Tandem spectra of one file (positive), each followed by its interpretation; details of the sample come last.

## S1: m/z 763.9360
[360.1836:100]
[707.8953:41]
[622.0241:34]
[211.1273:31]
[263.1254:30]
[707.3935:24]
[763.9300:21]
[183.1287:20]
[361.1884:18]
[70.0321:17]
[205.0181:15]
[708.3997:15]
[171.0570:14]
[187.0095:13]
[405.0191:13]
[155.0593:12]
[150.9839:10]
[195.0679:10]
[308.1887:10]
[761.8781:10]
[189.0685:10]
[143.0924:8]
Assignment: No formula scored well. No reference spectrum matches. Eluted at 3.6 min.

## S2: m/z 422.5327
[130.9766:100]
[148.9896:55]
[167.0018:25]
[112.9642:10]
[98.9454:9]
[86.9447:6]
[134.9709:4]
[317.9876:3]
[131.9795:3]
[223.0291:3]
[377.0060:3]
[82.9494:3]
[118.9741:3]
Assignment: Reads as inorganic or metal-containing ion. Confidence 0.80. Eluted at 3.7 min.

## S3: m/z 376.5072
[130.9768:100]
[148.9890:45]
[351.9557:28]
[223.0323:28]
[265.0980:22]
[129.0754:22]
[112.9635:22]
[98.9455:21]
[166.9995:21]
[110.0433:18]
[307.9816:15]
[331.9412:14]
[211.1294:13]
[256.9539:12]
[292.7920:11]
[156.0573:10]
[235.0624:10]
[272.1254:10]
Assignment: Reads as inorganic or metal-containing ion. A better scan would help confirm this. Confidence 0.78. Eluted at 3.1 min.

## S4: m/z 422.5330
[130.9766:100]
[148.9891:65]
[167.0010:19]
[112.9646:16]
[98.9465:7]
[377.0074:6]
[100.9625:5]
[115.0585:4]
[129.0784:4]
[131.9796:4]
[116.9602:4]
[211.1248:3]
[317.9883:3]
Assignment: Reads as inorganic or metal-containing ion. Confidence 0.80. Eluted at 2.5 min.

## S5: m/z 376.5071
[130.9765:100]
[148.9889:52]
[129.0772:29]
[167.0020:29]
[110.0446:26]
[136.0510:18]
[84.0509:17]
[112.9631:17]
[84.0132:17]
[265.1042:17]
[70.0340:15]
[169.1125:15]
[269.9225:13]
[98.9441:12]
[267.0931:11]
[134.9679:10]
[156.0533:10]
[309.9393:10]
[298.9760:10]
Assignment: Reads as inorganic or metal-containing ion. A better scan would help confirm this. Confidence 0.78. Eluted at 3.2 min.

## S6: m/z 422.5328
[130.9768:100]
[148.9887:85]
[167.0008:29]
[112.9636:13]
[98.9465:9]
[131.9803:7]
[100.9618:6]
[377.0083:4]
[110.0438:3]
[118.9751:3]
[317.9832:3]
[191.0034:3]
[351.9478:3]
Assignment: Reads as inorganic or metal-containing ion. Confidence 0.80. Eluted at 3.1 min.

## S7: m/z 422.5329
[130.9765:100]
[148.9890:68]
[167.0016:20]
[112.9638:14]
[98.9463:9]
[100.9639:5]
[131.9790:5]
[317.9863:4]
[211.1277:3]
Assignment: Reads as inorganic or metal-containing ion. Confidence 0.80. Eluted at 3.7 min.

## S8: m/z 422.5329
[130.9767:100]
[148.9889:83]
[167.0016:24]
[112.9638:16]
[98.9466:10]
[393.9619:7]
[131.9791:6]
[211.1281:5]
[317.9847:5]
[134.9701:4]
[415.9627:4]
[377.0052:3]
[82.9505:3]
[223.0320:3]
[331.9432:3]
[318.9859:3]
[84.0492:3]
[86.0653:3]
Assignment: Reads as inorganic or metal-containing ion. Confidence 0.80. Eluted at 3.1 min.

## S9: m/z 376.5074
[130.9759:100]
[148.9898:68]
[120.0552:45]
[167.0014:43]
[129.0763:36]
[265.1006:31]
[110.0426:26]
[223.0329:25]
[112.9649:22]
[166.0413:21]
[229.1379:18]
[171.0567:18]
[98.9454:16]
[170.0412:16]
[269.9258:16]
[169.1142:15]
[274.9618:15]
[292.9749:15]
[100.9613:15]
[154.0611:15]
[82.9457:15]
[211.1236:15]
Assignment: Reads as inorganic or metal-containing ion. A better scan would help confirm this. Confidence 0.78. Eluted at 3.1 min.

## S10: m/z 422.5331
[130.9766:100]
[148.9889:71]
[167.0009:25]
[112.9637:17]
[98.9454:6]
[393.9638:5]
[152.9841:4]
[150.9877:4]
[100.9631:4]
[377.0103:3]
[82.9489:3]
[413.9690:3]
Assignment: Reads as inorganic or metal-containing ion. Confidence 0.80. Eluted at 3.2 min.

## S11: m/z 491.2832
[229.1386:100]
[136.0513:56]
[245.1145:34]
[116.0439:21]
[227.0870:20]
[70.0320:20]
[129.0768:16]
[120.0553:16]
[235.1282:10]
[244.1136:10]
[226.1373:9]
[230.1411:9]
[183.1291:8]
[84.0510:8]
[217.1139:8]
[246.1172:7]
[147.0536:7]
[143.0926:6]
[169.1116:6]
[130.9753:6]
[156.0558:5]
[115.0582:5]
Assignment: No formula scored well. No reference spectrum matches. Eluted at 2.9 min.

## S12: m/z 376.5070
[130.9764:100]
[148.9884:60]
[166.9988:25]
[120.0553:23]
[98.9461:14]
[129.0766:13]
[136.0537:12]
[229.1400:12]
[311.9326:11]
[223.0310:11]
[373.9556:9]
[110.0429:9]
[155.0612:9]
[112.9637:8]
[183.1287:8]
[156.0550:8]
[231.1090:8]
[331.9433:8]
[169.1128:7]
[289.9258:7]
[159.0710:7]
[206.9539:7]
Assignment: Reads as inorganic or metal-containing ion. A better scan would help confirm this. Confidence 0.78. Eluted at 3.1 min.

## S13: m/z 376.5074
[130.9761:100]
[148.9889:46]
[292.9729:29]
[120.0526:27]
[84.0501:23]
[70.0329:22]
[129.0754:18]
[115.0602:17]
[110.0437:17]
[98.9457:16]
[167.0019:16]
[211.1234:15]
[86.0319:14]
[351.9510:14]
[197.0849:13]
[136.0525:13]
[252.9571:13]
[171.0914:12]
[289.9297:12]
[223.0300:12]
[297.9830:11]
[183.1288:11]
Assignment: Reads as inorganic or metal-containing ion. A better scan would help confirm this. Confidence 0.78. Eluted at 2.5 min.

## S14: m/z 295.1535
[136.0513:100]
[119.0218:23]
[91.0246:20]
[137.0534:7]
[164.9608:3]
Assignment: Candidate ion formulas, none certain: C16H23O5+ 0.11. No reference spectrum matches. Eluted at 2.0 min.

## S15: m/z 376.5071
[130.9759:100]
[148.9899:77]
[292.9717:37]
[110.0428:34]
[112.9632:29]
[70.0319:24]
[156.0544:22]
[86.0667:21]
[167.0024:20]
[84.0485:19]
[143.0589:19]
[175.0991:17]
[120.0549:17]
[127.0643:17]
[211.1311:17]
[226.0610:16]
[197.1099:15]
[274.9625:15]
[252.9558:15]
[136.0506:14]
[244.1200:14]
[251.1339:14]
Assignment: Reads as inorganic or metal-containing ion. A better scan would help confirm this. Confidence 0.78. Eluted at 2.5 min.

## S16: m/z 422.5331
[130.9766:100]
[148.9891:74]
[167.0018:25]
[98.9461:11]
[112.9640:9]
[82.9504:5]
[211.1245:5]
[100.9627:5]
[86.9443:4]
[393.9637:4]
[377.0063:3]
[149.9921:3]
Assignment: Reads as inorganic or metal-containing ion. Confidence 0.80. Eluted at 1.9 min.

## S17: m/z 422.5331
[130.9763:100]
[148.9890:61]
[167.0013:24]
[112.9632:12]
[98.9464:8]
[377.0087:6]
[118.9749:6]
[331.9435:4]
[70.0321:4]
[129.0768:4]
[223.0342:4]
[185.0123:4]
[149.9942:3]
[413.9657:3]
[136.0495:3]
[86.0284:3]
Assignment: Reads as inorganic or metal-containing ion. Confidence 0.80. Eluted at 2.6 min.

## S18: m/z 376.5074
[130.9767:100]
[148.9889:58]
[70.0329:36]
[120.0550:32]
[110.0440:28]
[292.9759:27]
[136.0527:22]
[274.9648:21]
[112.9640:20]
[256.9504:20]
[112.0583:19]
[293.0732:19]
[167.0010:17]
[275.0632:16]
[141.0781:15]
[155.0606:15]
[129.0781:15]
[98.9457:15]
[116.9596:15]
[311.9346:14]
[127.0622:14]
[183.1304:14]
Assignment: Reads as inorganic or metal-containing ion. A better scan would help confirm this. Confidence 0.78. Eluted at 2.5 min.

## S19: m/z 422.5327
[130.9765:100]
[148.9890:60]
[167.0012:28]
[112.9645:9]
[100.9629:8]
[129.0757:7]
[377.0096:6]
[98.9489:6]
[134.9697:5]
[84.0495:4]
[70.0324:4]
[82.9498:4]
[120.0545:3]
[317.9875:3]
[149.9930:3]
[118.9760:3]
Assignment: Reads as inorganic or metal-containing ion. Confidence 0.80. Eluted at 2.6 min.

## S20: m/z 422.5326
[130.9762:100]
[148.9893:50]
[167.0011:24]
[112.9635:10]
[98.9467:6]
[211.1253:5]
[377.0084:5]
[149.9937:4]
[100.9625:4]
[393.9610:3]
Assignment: Reads as inorganic or metal-containing ion. Confidence 0.80. Eluted at 3.1 min.

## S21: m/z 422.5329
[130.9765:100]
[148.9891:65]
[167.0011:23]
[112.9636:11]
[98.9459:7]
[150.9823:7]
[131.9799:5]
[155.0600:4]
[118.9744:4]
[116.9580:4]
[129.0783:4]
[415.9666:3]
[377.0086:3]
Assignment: Reads as inorganic or metal-containing ion. Confidence 0.80. Eluted at 2.5 min.

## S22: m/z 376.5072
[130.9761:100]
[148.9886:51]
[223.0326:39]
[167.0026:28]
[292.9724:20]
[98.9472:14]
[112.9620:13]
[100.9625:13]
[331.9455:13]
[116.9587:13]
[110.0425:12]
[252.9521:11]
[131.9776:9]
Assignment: Reads as inorganic or metal-containing ion. A better scan would help confirm this. Confidence 0.78. Eluted at 3.7 min.

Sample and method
Source given for the study: Skin microbe isolates
Instrument: impact HD
Study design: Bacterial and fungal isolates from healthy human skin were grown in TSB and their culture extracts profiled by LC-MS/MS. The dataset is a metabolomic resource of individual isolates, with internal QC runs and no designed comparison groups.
Medium: TSB
Extract: SPE HLB, 100% MeOH elution
Setting: human skin isolate
Material: culture extract of skin isolate
Study: Human Skin Microbiome Isolates
